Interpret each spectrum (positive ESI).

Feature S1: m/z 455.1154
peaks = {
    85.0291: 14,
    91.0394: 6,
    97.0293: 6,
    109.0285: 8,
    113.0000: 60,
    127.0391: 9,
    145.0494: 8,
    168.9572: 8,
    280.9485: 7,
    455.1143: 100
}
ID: By mass alone: 127.0391 C6H7O3+, 109.0285 C6H5O2+, 91.0394 C3H7O3+. No confident formula. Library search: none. tR 0.7 min.

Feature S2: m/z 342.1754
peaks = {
    85.0289: (52, "C4H5O2+"),
    97.0285: (11, "C5H5O2+"),
    99.0443: (31, "C5H7O2+"),
    109.0286: (10, "C6H5O2+"),
    117.0547: (100, "C5H9O3+"),
    127.0392: (34, "C6H7O3+"),
    135.0475: 44,
    145.0494: (24, "C6H9O4+"),
    163.0601: (56, "C6H11O5+"),
    319.0905: 7
}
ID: Tentative composition C13H28NO9+. This ion alone may not settle the call. tR 0.8 min.

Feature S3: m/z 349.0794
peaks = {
    84.0813: (4, "C5H10N+"),
    98.9757: 42,
    116.9860: (7, "C4H2KN2+"),
    152.0422: 7,
    158.9963: (100, "C6H4KN2O+"),
    177.0068: (14, "C6H6KN2O2+"),
    219.0173: (21, "C8H8KN2O3+"),
    220.0968: (6, "C12H14NO3+"),
    303.0750: (10, "C13H16KN2O4+ (loss of CH2O2)"),
    349.0806: (5, "C14H18KN2O6+ precursor")
}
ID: Likely formula C14H18N2O6 ([M+K]+, ion C14H18KN2O6+). This ion alone may not settle the call. tR 1.0 min.

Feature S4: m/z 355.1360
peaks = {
    101.0238: (3, "C4H5O3+"),
    113.0601: (14, "C6H9O2+"),
    114.0634: 10,
    116.0122: 2,
    131.0705: (3, "C6H11O3+"),
    132.0730: 3,
    134.0753: 1,
    143.1892: 2,
    337.1251: (7, "C15H22NaO7+ (loss of H2O)"),
    355.1359: (100, "C15H24NaO8+ precursor")
}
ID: Tentative composition C15H24NaO8+. tR 2.5 min.

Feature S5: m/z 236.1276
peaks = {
    84.9602: 1,
    166.9456: 1,
    174.1277: (12, "C12H16N+ (loss of CH2O3)"),
    188.1070: (5, "C12H14NO+ (loss of CH4O2)"),
    194.9405: 3,
    206.1173: (25, "C12H16NO2+ (loss of CH2O)"),
    212.9471: 1,
    217.9573: 1,
    218.1176: (1, "C13H16NO2+ (loss of H2O)"),
    236.1277: (100, "C13H18NO3+ precursor")
}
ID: Likely formula C13H17NO3 ([M+H]+, ion C13H18NO3+). tR 2.5 min.

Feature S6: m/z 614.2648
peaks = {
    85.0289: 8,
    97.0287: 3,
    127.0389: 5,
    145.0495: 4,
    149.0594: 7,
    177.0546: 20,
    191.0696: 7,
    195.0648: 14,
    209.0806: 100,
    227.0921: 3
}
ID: By mass alone: 127.0389 C6H7O3+, 85.0289 C4H5O2+. No confident formula. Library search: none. tR 2.8 min.

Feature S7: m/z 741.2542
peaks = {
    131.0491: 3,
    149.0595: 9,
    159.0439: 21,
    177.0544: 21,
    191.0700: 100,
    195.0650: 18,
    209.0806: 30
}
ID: Candidate ion formulas, none certain: C41H41O13+ (score 0.33, explains 98%); C29H45N2O20+ (score 0.20, explains 98%). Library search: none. tR 2.8 min.

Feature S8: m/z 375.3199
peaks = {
    84.0812: (6, "C5H10N+"),
    179.0599: 5,
    278.2838: (20, "C19H36N+ (loss of CH7NO4)"),
    280.2626: 6,
    286.2374: (11, "C16H32NO3+ (loss of C4H11NO)"),
    296.2939: 24,
    304.2474: 16,
    340.2846: (13, "C20H38NO3+ (loss of H2O + NH3)"),
    358.2944: (100, "C20H40NO4+ (loss of NH3)"),
    375.3210: (76, "C20H43N2O4+ precursor")
}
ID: Likely formula C20H42N2O4 ([M+H]+, ion C20H43N2O4+). tR 2.8 min.

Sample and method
Organism or sample type: Stachytarpheta cayennensis
Instrument: Q Exactive
Extract: methanol-water (4:1)
Method: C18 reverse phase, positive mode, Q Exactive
Material: plant
Latitude and longitude as deposited: 21.59 N, 157.96 W
Data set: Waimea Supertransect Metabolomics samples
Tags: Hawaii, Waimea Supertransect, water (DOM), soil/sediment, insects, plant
